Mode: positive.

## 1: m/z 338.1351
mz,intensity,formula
120.0811,100,C8H10N+
166.0865,78,C9H12NO2+ (C6H8N2O4 lost)
127.0506,66,C5H7N2O2+
173.0561,23,C6H9N2O4+ (C9H11NO2 lost)
101.0711,19,C4H9N2O+
145.0612,19,C5H9N2O3+ (C10H11NO3 lost)
175.0345,11,C5H7N2O5+ (C10H13NO lost)
91.8897,10,
167.0895,8,
177.7902,7,
86.9840,7,
157.9814,6,
72.9321,6,
What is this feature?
[M+H]+ of C15H19N3O6; a weak lead is Gly-Asp-Phe, NCC(=O)NC(CC(=O)O)C(=O)NC(Cc1ccccc1)C(=O)O or something close to it. Estimated probability 0.67. It comes off at 1.2 min.
Ranked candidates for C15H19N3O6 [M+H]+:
  Gly-Asp-Phe, NCC(=O)NC(CC(=O)O)C(=O)NC(Cc1ccccc1)C(=O)O: 67%
  something else: 33%

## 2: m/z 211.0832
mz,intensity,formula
180.0645,100,C7H8N4O2+•
211.0832,43,C8H11N4O3+ (precursor)
152.0709,13,
179.0566,13,C7H7N4O2+ (CH4O lost)
113.9639,11,
181.0728,8,C7H9N4O2+ (CH2O lost)
111.0190,7,C4H3N2O2+ (C4H8N2O lost)
155.0691,7,
83.0242,6,C3H3N2O+ (C5H8N2O2 lost)
88.0758,6,
138.0665,6,C6H8N3O+ (C2H3NO2 lost)
151.0393,6,
166.0869,5,
59.0496,5,C3H7O+ (C5H4N4O2 lost)
58.0655,5,C3H8N+ (C5H3N3O3 lost)
147.1047,5,
109.9951,5,
177.0917,5,
154.0622,4,C6H8N3O2+ (C2H3NO lost)
What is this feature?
Likely formula C8H10N4O3 ([M+H]+, ion C8H11N4O3+). Estimated probability 0.84. It comes off at 1.2 min.
Ranked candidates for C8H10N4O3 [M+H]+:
  COn1c(=O)c2c(ncn2C)n(C)c1=O (in silico): 15%
  1-methoxy-3,8-dimethyl-7H-purine-2,6-dione, COn1c(=O)c2[nH]c(C)nc2n(C)c1=O: 7%
  6-methoxy-1,4-dimethylpyrazolo[4,5-d]pyrimidine-5,7-dione, COn1c(=O)c2c(cnn2C)n(C)c1=O: 5%
  something else: 73%

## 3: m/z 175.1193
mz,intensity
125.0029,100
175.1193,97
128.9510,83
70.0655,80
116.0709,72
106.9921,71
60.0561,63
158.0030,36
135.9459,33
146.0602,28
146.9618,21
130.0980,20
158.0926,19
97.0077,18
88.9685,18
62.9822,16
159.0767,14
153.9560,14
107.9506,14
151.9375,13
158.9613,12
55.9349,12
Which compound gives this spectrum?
Likely Arginine, NC(N)=NCCCC(N)C(=O)O (C6H14N4O2, [M+H]+). It comes off at 1.3 min.

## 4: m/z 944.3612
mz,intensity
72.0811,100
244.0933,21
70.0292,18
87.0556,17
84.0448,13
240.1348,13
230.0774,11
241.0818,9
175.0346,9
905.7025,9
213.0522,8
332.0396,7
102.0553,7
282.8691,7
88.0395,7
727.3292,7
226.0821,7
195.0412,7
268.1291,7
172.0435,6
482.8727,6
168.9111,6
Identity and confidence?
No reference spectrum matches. No confident formula. Small ions: 102.0553 C4H8NO2+, 88.0395 C3H6NO2+, 87.0556 C3H7N2O+, 84.0448 C4H6NO+, 72.0811 C4H10N+, 70.0292 C3H4NO+. It comes off at 1.3 min.

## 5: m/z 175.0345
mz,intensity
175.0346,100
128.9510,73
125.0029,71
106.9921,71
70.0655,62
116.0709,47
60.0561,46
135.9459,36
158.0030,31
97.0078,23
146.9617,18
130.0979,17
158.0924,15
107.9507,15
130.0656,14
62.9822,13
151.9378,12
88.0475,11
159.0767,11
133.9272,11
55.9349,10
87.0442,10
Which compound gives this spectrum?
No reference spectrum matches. No confident formula. It comes off at 1.4 min.

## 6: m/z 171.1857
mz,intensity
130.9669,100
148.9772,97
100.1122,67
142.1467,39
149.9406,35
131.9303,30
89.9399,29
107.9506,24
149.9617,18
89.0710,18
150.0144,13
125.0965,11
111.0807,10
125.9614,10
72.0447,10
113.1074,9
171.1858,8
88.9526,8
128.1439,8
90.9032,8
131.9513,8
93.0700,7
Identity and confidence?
Tentative composition C10H23N2+. This scan alone may not settle the call. Much of the strong signal is not assigned to this ion. It comes off at 1.5 min.

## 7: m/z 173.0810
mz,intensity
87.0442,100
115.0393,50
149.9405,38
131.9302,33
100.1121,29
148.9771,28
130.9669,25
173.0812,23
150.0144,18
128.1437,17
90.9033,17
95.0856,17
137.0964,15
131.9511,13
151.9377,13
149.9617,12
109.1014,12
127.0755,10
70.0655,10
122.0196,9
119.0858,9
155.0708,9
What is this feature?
Tentative composition C8H13O4+. Much of the strong signal is not assigned to this ion. It comes off at 1.6 min.

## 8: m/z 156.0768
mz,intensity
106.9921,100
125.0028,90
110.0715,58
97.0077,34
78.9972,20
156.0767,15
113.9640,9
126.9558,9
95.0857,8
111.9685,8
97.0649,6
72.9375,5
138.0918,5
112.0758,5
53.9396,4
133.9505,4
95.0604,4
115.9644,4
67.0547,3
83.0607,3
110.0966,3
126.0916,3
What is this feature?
Likely histidine, NC(Cc1c[nH]cn1)C(=O)O (C6H9N3O2, [M+H]+). Much of the strong signal is not assigned to this ion. It comes off at 1.6 min.

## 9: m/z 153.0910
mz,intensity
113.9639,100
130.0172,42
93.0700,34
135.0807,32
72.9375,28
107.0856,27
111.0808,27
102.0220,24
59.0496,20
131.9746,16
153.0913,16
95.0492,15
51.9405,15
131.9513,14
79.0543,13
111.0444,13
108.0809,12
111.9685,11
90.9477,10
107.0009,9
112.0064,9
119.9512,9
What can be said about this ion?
Likely formula C9H12O2 ([M+H]+, ion C9H13O2+). It comes off at 1.6 min.

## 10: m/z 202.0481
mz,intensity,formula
60.0449,100,C2H6NO+ (C7H3NaO2 lost)
202.0482,39,C9H9NNaO3+ (precursor)
132.9698,18,
116.9748,17,
85.0285,15,C4H5O2+ (C5H4NNaO lost)
109.0649,14,C7H9O+ (C2NNaO2 lost)
128.9514,12,
79.0546,9,C6H7+ (C3H2NNaO3 lost)
97.1014,9,
186.1158,9,
123.0805,8,
138.0554,8,C7H8NO2+ (C2HNaO lost)
90.9480,8,
185.0637,8,
178.9759,7,
155.9747,7,
101.0599,6,
168.8290,6,
161.8832,6,
81.0702,6,C6H9+ (C3NNaO3 lost)
67.0356,6,
110.9992,6,
What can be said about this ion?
Tentative composition C9H9NNaO3+. Another ion of the same compound would help confirm this. Estimated probability 0.61. It comes off at 1.6 min.

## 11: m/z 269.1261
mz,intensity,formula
210.0529,100,C11H9NNaO2+ (C3H9N lost)
182.0580,70,C10H9NNaO+ (C4H9NO lost)
269.1263,35,C14H18N2NaO2+ (precursor)
211.0563,11,
105.0336,10,C7H5O+ (C7H13N2NaO lost)
62.9822,4,
124.0761,4,
183.0617,3,
138.1548,3,
167.0854,3,
69.9868,2,
53.9704,2,
Best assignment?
Likely Hypaphorine, C[N+](C)(C)C(Cc1c[nH]c2ccccc12)C(=O)O (C14H18N2O2, [M+Na]+). Estimated probability 0.81. It comes off at 1.6 min.
Ranked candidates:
  Hypaphorine, C[N+](C)(C)C(Cc1c[nH]c2ccccc12)C(=O)O as [M+Na]+: 81%
  3-(1H-indol-3-yl)-2-(propylamino)propanoic acid, CCCNC(Cc1c[nH]c2ccccc12)C(=O)O as [M+Na]+: 7%
  something else: 12%

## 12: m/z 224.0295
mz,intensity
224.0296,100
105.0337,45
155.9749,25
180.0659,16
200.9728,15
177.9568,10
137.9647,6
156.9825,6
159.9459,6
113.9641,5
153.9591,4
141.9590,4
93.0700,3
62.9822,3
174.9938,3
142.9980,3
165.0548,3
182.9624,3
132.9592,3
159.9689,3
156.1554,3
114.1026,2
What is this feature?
Likely inorganic or metal-containing ion. Estimated probability 0.80. It comes off at 1.6 min.

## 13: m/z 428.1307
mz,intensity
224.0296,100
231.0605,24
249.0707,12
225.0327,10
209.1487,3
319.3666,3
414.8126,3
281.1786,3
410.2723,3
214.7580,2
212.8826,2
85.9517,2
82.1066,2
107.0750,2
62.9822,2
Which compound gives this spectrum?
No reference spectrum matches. No confident formula. It comes off at 1.7 min.

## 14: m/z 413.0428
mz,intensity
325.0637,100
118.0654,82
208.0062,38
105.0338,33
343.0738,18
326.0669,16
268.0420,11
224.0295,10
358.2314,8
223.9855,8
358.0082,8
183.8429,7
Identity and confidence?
Probably not a sample metabolite as such: iron adduct ion, FeC18H17N2O6+. Estimated probability 0.65. It comes off at 1.7 min.

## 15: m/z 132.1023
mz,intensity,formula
86.0966,100,C5H12N+ (CH2O2 lost)
105.0337,11,
70.0655,9,C4H8N+ (C2H6O2 lost)
72.9375,8,
113.9639,5,
87.0999,5,
116.0708,5,C5H10NO2+ (CH4 lost)
69.0703,5,C5H9+ (CH5NO2 lost)
106.0652,3,
132.1023,3,C6H14NO2+ (precursor)
90.9479,2,
89.0022,2,
Best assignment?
[M+H]+ of C6H13NO2; a weak lead is Leucine, CC(C)CC(N)C(=O)O or something close to it. Estimated probability 0.66. It comes off at 1.7 min.
Ranked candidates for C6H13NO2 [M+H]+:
  Leucine, CC(C)CC(N)C(=O)O: 66%
  Isoleucine, CCC(C)C(N)C(=O)O: 3%
  something else: 31%

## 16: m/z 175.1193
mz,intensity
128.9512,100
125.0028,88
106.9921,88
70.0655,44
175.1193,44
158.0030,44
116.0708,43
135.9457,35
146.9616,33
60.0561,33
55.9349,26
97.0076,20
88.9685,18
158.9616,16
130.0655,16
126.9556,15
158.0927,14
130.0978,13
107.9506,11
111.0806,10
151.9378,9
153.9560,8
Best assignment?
Tentative composition C6H15N4O2+. Much of the strong signal is not assigned to this ion. It comes off at 1.8 min.

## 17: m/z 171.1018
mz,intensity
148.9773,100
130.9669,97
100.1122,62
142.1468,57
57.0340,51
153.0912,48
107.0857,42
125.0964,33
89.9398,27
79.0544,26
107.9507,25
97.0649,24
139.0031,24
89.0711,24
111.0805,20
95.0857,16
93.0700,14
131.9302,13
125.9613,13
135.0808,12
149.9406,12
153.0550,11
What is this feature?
Likely formula C9H14O3 ([M+H]+, ion C9H15O3+). Much of the strong signal is not assigned to this ion. It comes off at 1.9 min.

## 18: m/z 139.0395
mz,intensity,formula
111.0443,100,C6H7O2+ (CO lost)
116.9665,77,
79.0181,68,C5H3O+ (C2H4O2 lost)
139.0395,49,C7H7O3+ (precursor)
74.0968,27,
111.9686,20,
80.9453,19,
83.0494,18,C5H7O+ (C2O2 lost)
116.9722,10,
98.9557,9,
81.0337,9,C5H5O+ (C2H2O2 lost)
68.0260,7,
115.9704,7,
112.0758,7,
122.0604,6,
70.9421,6,
54.9475,5,
113.9641,5,
88.9525,5,
121.0288,5,C7H5O2+ (H2O lost)
112.0476,4,
121.0401,4,
What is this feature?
[M+H]+ of C7H6O3; a weak lead is Salicylic acid, O=C(O)c1ccccc1O or something close to it. This scan alone may not settle the call. Estimated probability 0.55. It comes off at 1.9 min.
Ranked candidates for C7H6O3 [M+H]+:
  Salicylic acid, O=C(O)c1ccccc1O: 43%
  O=C(O)C1=CC(=CO)C=C1: 7%
  2-cyclopenta-2,4-dien-1-ylidene-2-hydroxyacetic acid, O=C(O)C(O)=C1C=CC=C1: 4%
  something else: 46%

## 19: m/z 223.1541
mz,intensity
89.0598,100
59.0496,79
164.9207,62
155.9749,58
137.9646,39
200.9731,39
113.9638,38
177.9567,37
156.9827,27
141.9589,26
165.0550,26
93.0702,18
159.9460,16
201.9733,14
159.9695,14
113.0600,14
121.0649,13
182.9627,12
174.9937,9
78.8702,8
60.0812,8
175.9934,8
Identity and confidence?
Likely formula C10H22O5 ([M+H]+, ion C10H23O5+). Much of the strong signal is not assigned to this ion. It comes off at 2.0 min.

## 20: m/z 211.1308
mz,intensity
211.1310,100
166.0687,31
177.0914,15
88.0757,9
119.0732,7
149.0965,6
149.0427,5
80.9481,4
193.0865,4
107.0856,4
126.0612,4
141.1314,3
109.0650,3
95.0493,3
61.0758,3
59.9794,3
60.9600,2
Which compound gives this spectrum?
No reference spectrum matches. No confident formula. Small ions: 88.0757 C4H10NO+, 61.0758 C2H9N2+. It comes off at 2.1 min.

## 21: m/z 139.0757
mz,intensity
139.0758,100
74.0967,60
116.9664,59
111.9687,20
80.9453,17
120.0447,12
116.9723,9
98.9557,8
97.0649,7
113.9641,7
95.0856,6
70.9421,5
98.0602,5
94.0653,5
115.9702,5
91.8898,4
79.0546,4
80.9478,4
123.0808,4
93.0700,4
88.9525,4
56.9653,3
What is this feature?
Tentative composition C8H11O2+. This scan alone may not settle the call. Much of the strong signal is not assigned to this ion. It comes off at 2.1 min.

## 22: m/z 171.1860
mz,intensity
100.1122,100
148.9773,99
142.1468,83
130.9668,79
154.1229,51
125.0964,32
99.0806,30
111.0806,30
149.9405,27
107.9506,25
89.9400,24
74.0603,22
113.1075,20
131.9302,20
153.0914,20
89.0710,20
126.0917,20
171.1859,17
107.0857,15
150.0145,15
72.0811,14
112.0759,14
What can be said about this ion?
Ion formula C10H23N2+; adduct and structure open. This scan alone may not settle the call. Much of the strong signal is not assigned to this ion. It comes off at 2.1 min.

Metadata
Source: Homo sapiens
Mass spectrometer: Q Exactive
Study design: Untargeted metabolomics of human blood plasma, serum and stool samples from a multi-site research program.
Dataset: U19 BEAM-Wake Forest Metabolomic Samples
